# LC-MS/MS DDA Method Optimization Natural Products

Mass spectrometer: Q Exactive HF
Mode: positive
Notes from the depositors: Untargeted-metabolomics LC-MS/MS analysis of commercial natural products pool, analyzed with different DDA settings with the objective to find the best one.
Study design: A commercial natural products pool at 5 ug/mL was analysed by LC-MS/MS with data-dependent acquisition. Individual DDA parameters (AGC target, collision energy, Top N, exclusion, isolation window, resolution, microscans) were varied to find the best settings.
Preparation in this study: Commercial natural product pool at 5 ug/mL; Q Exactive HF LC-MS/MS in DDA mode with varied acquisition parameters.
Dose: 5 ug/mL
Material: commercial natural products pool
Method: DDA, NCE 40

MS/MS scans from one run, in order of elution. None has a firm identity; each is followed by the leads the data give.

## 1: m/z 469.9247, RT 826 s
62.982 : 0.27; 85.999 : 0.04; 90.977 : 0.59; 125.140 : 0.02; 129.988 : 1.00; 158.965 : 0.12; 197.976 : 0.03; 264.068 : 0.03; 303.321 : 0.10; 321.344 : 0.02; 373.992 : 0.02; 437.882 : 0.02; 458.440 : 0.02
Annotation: Reads as inorganic or metal-containing ion. Confidence 0.80.

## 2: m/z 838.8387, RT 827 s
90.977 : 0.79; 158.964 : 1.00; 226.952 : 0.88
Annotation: Likely salt cluster ion: C12H8O20F6Na11+. This scan alone may not settle the call. Confidence 0.88.

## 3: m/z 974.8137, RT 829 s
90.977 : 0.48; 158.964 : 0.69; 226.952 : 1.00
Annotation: Likely salt cluster ion: C14H10O24F6Na13+. This scan alone may not settle the call. Confidence 0.86.
